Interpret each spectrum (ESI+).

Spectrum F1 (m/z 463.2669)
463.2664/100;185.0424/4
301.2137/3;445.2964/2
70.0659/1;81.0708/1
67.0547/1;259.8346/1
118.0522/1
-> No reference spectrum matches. No formula scored well. Losses from the precursor: C6H10O5 to 301.2137. Fragments with one fitting formula: 67.0547 C5H7+. CE 27.5.

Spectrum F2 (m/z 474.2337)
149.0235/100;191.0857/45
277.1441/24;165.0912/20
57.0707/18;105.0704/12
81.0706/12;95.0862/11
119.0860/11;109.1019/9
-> Likely formula C22H32O10 ([M+NH4]+, ion C22H36NO10+). Confidence 0.73. CE 27.5.
Peaks: 57.0707 = C4H9+; 81.0706 = C6H9+; 95.0862 = C7H11+; 105.0704 = C8H9+; 109.1019 = C8H13+; 119.0860 = C9H11+; 149.0235 = C8H5O3+; 165.0912 = C10H13O2+; 191.0857 = C15H11+; 277.1441 = C16H21O4+

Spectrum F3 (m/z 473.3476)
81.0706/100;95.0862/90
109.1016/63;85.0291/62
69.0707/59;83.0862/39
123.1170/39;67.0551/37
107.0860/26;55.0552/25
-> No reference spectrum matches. Ranked ion formulas (unconfirmed): C26H49O7+ (76% of fragment height). The first would be C26H48O7 as [M+H]+. Assuming C26H49O7+: peaks explained: 123.1170 C9H15+, 109.1016 C8H13+, 107.0860 C8H11+, 95.0862 C7H11+, 85.0291 C4H5O2+, 83.0862 C6H11+, 81.0706 C6H9+, 69.0707 C5H9+, 67.0551 C5H7+, 55.0552 C4H7+. CE 27.5.

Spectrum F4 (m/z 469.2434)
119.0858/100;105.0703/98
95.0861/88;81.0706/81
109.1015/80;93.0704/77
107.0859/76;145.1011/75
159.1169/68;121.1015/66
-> Ion formula probably C24H37O9+. Confidence 0.81. CE 27.5.
Peaks: 81.0706 = C6H9+; 93.0704 = C7H9+; 95.0861 = C7H11+; 105.0703 = C8H9+; 107.0859 = C8H11+; 109.1015 = C8H13+; 119.0858 = C9H11+; 121.1015 = C9H13+; 145.1011 = C11H13+; 159.1169 = C12H15+

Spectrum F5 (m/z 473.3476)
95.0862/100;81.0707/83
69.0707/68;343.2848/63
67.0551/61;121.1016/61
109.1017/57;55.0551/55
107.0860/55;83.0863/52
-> Ion formula probably C26H49O7+. Confidence 0.67. CE 27.5.
Peaks: 55.0551 = C4H7+; 67.0551 = C5H7+; 69.0707 = C5H9+; 81.0707 = C6H9+; 83.0863 = C6H11+; 95.0862 = C7H11+; 107.0860 = C8H11+; 109.1017 = C8H13+; 121.1016 = C9H13+; 343.2848 = C20H39O4+

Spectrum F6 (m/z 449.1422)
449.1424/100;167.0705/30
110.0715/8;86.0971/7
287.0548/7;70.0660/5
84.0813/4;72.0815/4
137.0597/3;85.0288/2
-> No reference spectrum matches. No formula scored well. Fragments with one fitting formula: 110.0715 C5H8N3+, 86.0971 C5H12N+, 85.0288 C4H5O2+, 84.0813 C5H10N+, 72.0815 C4H10N+. Possible markers: 110.0715 (histidine immonium), 86.0971 (leucine or isoleucine immonium). CE 27.5.

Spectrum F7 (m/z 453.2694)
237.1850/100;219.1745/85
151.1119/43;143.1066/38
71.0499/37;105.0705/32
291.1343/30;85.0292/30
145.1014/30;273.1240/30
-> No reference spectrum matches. No formula scored well. Fragments with one fitting formula: 151.1119 C10H15O+, 145.1014 C11H13+, 143.1066 C8H15O2+, 105.0705 C8H9+. CE 27.5.

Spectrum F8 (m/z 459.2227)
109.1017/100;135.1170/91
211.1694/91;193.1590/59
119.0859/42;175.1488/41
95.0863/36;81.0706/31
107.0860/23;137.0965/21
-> [M+H]+ of C22H34O10; a weak lead is CC1=CC(=O)CC(C)(C)C1CCC(C)OC1OC(COC(=O)CC(=O)O)C(O)C(O)C1O or something close to it. Class: Fatty Acyls. Confidence 0.68. CE 27.5.
Peaks: 81.0706 = C6H9+; 95.0863 = C7H11+; 107.0860 = C8H11+; 109.1017 = C8H13+; 119.0859 = C9H11+; 135.1170 = C10H15+; 137.0965 = C9H13O+; 175.1488 = C13H19+; 193.1590 = C13H21O+; 211.1694 = C13H23O2+
Chance of each structure for C22H34O10 [M+H]+: 0.68 CC1=CC(=O)CC(C)(C)C1CCC(C)OC1OC(COC(=O)CC(=O)O)C(O)C(O)C1O; 0.32 something else

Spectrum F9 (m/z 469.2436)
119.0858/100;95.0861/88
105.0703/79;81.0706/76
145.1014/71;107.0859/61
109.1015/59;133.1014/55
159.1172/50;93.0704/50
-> Likely formula C24H36O9 ([M+H]+, ion C24H37O9+). Confidence 0.78. CE 27.5.
Peaks: 81.0706 = C6H9+; 93.0704 = C7H9+; 95.0861 = C7H11+; 105.0703 = C8H9+; 107.0859 = C8H11+; 109.1015 = C8H13+; 119.0858 = C9H11+; 133.1014 = C10H13+; 145.1014 = C11H13+; 159.1172 = C12H15+

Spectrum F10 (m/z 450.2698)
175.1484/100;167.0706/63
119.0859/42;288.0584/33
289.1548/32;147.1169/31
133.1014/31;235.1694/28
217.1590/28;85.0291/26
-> Ion formula probably C21H40NO9+. Confidence 0.57. CE 27.5.
Peaks: 85.0291 = C4H5O2+; 119.0859 = C9H11+; 133.1014 = C10H13+; 147.1169 = C11H15+; 167.0706 = C9H11O3+; 175.1484 = C13H19+; 217.1590 = C15H21O+; 235.1694 = C15H23O2+

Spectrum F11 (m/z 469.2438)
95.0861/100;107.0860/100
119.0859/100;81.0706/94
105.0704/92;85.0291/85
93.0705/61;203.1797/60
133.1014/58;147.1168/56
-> Ion formula probably C24H37O9+. Confidence 0.81. CE 27.5.
Peaks: 81.0706 = C6H9+; 85.0291 = C4H5O2+; 93.0705 = C7H9+; 95.0861 = C7H11+; 105.0704 = C8H9+; 107.0860 = C8H11+; 119.0859 = C9H11+; 133.1014 = C10H13+; 147.1168 = C11H15+; 203.1797 = C15H23+

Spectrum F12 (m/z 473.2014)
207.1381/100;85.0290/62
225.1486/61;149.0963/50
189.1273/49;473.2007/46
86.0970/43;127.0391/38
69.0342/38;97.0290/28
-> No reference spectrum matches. No formula scored well. Losses from the precursor: C12H20O10 to 149.0963. Fragments with one fitting formula: 149.0963 C10H13O+, 127.0391 C6H7O3+, 97.0290 C5H5O2+, 86.0970 C5H12N+, 85.0290 C4H5O2+. Possible markers: 86.0970 (leucine or isoleucine immonium). CE 27.5.

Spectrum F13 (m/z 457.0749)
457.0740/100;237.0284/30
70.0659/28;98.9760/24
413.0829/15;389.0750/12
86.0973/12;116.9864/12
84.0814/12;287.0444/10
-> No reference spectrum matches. No formula scored well. Fragments with one fitting formula: 84.0814 C5H10N+. Possible markers: 84.0814 (lysine or pipecolate immonium). CE 27.5.

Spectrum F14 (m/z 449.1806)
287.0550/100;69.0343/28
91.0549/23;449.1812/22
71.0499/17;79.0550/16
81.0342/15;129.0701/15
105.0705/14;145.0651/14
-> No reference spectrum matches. Ranked ion formulas (unconfirmed): C23H29O9+ (75% of fragment height). The first would be C23H28O9 as [M+H]+. Assuming C23H29O9+: fragment formulas: 287.0550 C15H11O6+, 145.0651 C10H9O+, 129.0701 C10H9+, 105.0705 C8H9+, 91.0549 C7H7+, 81.0342 C5H5O+, 79.0550 C6H7+, 71.0499 C4H7O+, 69.0343 C4H5O+. CE 27.5.

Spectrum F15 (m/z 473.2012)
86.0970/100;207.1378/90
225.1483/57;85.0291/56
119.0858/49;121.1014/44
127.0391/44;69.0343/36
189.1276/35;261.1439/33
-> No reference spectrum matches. No formula scored well. Fragments with one fitting formula: 127.0391 C6H7O3+, 121.1014 C9H13+, 119.0858 C9H11+, 86.0970 C5H12N+, 85.0291 C4H5O2+. Possible markers: 86.0970 (leucine or isoleucine immonium). CE 27.5.

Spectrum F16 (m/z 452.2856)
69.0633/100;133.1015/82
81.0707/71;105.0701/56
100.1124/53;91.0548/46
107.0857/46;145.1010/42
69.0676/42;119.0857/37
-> Composition C21H42NO9+; not identified further. Confidence 0.99. CE 27.5.
Peaks: 81.0707 = C6H9+; 91.0548 = C7H7+; 105.0701 = C8H9+; 107.0857 = C8H11+; 119.0857 = C9H11+; 133.1015 = C10H13+; 145.1010 = C11H13+

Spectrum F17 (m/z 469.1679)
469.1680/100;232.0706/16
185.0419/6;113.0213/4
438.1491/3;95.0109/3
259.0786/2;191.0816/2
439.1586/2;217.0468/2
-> [M+Na]+ of C20H30O11; a weak lead is COc1cc(C=CCO)cc(OC)c1OC(CO)COC1OC(CO)C(O)C(O)C1O or something close to it. Class: Organooxygen compounds. Confidence 0.63. CE 27.5.
Peaks: 95.0109 = C3H4NaO2+; 113.0213 = C3H6NaO3+; 185.0419 = C6H10NaO5+; 217.0468 = C10H10NaO4+; 232.0706 = C11H13NaO4+•; 259.0786 = C9H16NaO7+; 439.1586 = C19H28NaO10+ loss of CH2O; 469.1680 = C20H30NaO11+ precursor
Chance of each structure for C20H30O11 [M+Na]+: 0.63 COc1cc(C=CCO)cc(OC)c1OC(CO)COC1OC(CO)C(O)C(O)C1O; 0.37 something else

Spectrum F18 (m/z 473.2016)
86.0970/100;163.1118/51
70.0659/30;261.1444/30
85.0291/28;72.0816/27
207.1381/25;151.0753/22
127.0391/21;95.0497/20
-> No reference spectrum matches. No formula scored well. Fragments with one fitting formula: 163.1118 C11H15O+, 127.0391 C6H7O3+, 95.0497 C6H7O+, 86.0970 C5H12N+, 85.0291 C4H5O2+. Possible markers: 86.0970 (leucine or isoleucine immonium). CE 27.5.

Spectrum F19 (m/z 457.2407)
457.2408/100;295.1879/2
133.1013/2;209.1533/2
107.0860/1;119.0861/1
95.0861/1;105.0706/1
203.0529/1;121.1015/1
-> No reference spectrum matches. No formula scored well. Losses from the precursor: C6H10O5 to 295.1879. Fragments with one fitting formula: 133.1013 C10H13+, 121.1015 C9H13+, 119.0861 C9H11+, 107.0860 C8H11+, 105.0706 C8H9+, 95.0861 C7H11+. CE 27.5.

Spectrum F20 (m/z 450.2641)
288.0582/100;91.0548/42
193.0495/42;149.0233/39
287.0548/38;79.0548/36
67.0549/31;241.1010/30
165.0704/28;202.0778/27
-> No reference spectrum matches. No formula scored well. Fragments with one fitting formula: 149.0233 C8H5O3+, 91.0548 C7H7+, 79.0548 C6H7+. Possible markers: 149.0233 (phthalate), 91.0548 (benzyl or tropylium). CE 27.5.

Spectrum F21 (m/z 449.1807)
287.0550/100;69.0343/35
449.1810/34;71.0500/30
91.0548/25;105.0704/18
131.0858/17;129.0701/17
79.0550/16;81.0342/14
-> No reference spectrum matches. No formula scored well. Fragments with one fitting formula: 131.0858 C10H11+, 129.0701 C10H9+, 105.0704 C8H9+, 91.0548 C7H7+, 81.0342 C5H5O+. Possible markers: 91.0548 (benzyl or tropylium). CE 27.5.

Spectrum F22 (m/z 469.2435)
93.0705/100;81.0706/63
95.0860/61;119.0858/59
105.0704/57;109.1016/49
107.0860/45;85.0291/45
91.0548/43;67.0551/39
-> Ion formula probably C24H37O9+. Confidence 0.81. CE 27.5.
Peaks: 67.0551 = C5H7+; 81.0706 = C6H9+; 85.0291 = C4H5O2+; 91.0548 = C7H7+; 93.0705 = C7H9+; 95.0860 = C7H11+; 105.0704 = C8H9+; 107.0860 = C8H11+; 109.1016 = C8H13+; 119.0858 = C9H11+

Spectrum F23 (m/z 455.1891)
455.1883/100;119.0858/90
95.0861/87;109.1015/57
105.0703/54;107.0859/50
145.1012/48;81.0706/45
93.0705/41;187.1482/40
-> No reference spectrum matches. Ranked ion formulas (unconfirmed): C20H32NaO10+ (95% of fragment height). Fragments with one fitting formula: 145.1012 C11H13+, 119.0858 C9H11+, 109.1015 C8H13+, 107.0859 C8H11+, 105.0703 C8H9+, 95.0861 C7H11+, 93.0705 C7H9+, 81.0706 C6H9+. CE 27.5.

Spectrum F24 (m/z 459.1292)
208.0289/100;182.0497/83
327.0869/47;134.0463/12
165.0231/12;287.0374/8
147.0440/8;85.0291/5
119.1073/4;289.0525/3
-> Likely CSc1nc(NC(=O)NC(C(=O)O)C(C)O)c2ncn(C3OC(CO)C(O)C3O)c2n1 (C16H22N6O8S, [M+H]+). Class: Purine nucleosides. Confidence 0.72. CE 27.5.
Peaks: 85.0291 = C4H5O2+; 134.0463 = C5H4N5+; 147.0440 = C9H7O2+; 165.0231 = C6H5N4S+; 182.0497 = C6H8N5S+
Chance of each structure for C16H22N6O8S [M+H]+: 0.72 CSc1nc(NC(=O)NC(C(=O)O)C(C)O)c2ncn(C3OC(CO)C(O)C3O)c2n1; 0.28 something else

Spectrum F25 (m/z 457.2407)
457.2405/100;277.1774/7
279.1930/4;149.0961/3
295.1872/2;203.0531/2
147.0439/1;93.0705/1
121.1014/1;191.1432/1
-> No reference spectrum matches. No formula scored well. Losses from the precursor: C6H10O5 to 295.1872, C6H12O6 to 277.1774. Fragments with one fitting formula: 149.0961 C10H13O+, 121.1014 C9H13+, 93.0705 C7H9+. CE 27.5.

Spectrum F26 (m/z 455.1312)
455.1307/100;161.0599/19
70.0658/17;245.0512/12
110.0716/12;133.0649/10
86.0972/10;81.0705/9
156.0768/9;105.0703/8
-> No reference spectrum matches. No formula scored well. Fragments with one fitting formula: 156.0768 C6H10N3O2+, 110.0716 C5H8N3+, 105.0703 C8H9+, 81.0705 C6H9+. Possible markers: 110.0716 (histidine immonium). CE 27.5.

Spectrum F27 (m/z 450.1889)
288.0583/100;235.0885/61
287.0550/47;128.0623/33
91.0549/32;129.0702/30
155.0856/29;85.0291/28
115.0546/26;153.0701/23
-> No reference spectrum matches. No formula scored well. Fragments with one fitting formula: 155.0856 C12H11+, 129.0702 C10H9+, 115.0546 C9H7+, 91.0549 C7H7+, 85.0291 C4H5O2+. Possible markers: 91.0549 (benzyl or tropylium). CE 27.5.

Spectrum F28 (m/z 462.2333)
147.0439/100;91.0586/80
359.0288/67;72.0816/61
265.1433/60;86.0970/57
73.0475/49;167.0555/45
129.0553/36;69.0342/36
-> Ion formula probably C21H36NO10+. Confidence 0.57. CE 27.5.
Peaks: 69.0342 = C4H5O+; 72.0816 = C4H10N+; 86.0970 = C5H12N+; 129.0553 = C6H9O3+; 147.0439 = C9H7O2+; 167.0555 = C5H11O6+; 265.1433 = C15H21O4+

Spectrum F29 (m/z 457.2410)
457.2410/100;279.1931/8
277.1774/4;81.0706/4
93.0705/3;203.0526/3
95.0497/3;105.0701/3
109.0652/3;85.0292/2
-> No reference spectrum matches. No formula scored well. Losses from the precursor: C6H12O6 to 277.1774. Fragments with one fitting formula: 109.0652 C7H9O+, 105.0701 C8H9+, 95.0497 C6H7O+, 93.0705 C7H9+, 81.0706 C6H9+. CE 27.5.

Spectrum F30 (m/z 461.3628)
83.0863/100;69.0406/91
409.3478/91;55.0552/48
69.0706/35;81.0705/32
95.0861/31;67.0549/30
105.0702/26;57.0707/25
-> Ion formula probably C29H49O4+. Confidence 0.83. CE 27.5.
Peaks: 55.0552 = C4H7+; 57.0707 = C4H9+; 67.0549 = C5H7+; 69.0706 = C5H9+; 81.0705 = C6H9+; 83.0863 = C6H11+; 95.0861 = C7H11+; 105.0702 = C8H9+

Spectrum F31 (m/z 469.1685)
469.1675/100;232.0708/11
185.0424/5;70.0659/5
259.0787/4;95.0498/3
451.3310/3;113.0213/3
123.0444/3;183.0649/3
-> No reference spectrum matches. No formula scored well. Fragments with one fitting formula: 123.0444 C7H7O2+, 95.0498 C6H7O+. CE 27.5.

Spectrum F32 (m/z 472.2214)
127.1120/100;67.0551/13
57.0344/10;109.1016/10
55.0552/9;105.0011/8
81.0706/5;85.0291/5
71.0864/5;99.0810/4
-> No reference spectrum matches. Ranked ion formulas (unconfirmed): C19H38NO10S+ (57% of fragment height). Fragments with one fitting formula: 127.1120 C8H15O+, 109.1016 C8H13+, 81.0706 C6H9+. CE 27.5.

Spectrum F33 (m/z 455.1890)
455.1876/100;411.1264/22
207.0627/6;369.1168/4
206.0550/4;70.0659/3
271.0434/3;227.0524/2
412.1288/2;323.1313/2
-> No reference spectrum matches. No formula scored well. CE 27.5.

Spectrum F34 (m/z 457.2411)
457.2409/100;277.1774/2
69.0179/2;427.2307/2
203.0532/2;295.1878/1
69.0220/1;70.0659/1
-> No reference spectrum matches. No formula scored well. Losses from the precursor: CH2O to 427.2307, C6H10O5 to 295.1878, C6H12O6 to 277.1774. CE 27.5.

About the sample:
Study organism: Platycodon grandiflorus
MS platform: Q Exactive
Study: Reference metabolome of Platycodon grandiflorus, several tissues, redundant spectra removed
